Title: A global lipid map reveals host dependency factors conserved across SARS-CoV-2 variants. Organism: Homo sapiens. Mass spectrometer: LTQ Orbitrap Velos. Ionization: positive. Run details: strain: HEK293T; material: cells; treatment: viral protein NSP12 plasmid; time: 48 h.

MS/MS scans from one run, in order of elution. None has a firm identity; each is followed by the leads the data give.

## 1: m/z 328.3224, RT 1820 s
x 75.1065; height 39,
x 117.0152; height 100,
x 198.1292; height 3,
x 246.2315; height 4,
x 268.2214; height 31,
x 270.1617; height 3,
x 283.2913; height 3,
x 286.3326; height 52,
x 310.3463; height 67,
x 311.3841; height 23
The ion is C20H42NO2+. Much of the strong signal is not assigned to this ion.

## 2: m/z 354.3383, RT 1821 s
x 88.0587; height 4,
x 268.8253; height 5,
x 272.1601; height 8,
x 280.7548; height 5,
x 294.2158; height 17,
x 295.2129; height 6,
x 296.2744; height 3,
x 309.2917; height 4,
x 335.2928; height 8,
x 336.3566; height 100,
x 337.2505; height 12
Best ion formula, uncertain: C22H44NO2+. This scan alone may not settle the call. Much of the strong signal is not assigned to this ion.

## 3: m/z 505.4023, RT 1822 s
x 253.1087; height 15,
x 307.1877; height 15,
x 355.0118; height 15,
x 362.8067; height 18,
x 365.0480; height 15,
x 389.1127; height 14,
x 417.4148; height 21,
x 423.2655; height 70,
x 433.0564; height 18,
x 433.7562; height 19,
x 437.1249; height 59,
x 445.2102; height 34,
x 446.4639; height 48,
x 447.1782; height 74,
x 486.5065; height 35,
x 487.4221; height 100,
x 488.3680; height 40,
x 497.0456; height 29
Best ion formula, uncertain: C30H53N2O4+. This scan alone may not settle the call. Much of the strong signal is not assigned to this ion.

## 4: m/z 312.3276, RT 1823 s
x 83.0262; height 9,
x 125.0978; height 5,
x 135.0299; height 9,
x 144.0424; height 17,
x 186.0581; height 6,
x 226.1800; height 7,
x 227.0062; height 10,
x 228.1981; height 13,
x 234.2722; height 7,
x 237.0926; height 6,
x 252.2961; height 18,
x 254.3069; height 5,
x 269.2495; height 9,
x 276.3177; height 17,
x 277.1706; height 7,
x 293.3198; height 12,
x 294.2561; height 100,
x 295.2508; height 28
The ion is C20H42NO+. This scan alone may not settle the call. Much of the strong signal is not assigned to this ion.

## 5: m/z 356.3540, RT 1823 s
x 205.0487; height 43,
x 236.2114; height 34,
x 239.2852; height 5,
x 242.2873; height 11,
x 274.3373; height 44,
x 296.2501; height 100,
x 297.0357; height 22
Best ion formula, uncertain: C22H46NO2+. Much of the strong signal is not assigned to this ion.

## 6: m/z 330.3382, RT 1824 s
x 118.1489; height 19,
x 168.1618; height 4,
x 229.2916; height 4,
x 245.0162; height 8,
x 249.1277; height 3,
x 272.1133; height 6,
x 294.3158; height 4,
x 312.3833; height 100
Best ion formula, uncertain: C20H44NO2+. Much of the strong signal is not assigned to this ion.

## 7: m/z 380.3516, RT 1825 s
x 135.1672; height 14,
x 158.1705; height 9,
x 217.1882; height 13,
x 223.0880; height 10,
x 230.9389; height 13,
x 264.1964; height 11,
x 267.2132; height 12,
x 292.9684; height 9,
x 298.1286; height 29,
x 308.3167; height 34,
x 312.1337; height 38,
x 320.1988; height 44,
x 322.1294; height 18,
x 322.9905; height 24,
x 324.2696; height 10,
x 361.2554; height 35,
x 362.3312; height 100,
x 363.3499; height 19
Best ion formula, uncertain: C22H47NNaO2+. This ion alone may not settle the call. Much of the strong signal is not assigned to this ion.

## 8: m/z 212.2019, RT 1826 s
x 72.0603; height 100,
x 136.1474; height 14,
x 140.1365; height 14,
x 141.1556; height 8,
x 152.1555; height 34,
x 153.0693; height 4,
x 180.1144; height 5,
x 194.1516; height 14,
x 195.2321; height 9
Best ion formula, uncertain: C13H26NO+. Much of the strong signal is not assigned to this ion.

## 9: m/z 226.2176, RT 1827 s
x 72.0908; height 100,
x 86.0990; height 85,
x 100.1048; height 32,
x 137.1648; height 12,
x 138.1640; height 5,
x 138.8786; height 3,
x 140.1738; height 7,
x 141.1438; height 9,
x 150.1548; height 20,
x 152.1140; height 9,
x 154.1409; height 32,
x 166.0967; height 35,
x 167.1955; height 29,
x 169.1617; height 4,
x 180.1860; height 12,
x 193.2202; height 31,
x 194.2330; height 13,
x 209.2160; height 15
Best ion formula, uncertain: C14H28NO+. This scan alone may not settle the call. Much of the strong signal is not assigned to this ion.

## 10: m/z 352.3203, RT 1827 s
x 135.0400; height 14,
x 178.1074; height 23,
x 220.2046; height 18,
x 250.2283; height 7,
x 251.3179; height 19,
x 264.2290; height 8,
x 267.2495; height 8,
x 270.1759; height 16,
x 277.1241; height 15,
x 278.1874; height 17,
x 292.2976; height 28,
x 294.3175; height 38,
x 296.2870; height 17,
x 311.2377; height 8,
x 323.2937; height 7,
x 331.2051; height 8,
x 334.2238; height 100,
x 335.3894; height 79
Best ion formula, uncertain: C20H43NNaO2+. This ion alone may not settle the call. Much of the strong signal is not assigned to this ion.

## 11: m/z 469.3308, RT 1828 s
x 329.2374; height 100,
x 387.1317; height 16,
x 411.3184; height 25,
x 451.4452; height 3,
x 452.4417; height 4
Best ion formula, uncertain: C28H46NaO4+. This scan alone may not settle the call. Much of the strong signal is not assigned to this ion.

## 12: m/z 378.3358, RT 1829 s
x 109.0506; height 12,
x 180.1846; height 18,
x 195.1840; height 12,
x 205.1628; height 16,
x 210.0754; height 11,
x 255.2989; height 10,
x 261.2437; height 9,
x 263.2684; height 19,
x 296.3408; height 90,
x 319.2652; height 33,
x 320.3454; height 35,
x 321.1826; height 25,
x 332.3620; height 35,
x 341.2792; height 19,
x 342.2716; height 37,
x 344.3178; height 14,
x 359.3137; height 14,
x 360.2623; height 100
The ion is C22H45NNaO2+. This ion alone may not settle the call. Much of the strong signal is not assigned to this ion.

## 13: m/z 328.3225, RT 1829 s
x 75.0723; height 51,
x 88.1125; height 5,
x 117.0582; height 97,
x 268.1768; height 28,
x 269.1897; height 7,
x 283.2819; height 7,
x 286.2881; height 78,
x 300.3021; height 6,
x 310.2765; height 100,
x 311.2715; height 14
Best ion formula, uncertain: C20H42NO2+. Much of the strong signal is not assigned to this ion.

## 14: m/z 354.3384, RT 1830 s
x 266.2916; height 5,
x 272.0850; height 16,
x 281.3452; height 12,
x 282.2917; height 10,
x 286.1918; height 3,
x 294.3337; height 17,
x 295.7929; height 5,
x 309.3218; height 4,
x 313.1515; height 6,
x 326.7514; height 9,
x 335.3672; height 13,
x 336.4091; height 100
Best ion formula, uncertain: C22H44NO2+. Much of the strong signal is not assigned to this ion.

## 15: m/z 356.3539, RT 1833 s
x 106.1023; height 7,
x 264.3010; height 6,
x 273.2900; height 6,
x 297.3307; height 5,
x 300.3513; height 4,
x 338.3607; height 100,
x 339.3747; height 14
The ion is C22H46NO2+. Much of the strong signal is not assigned to this ion.
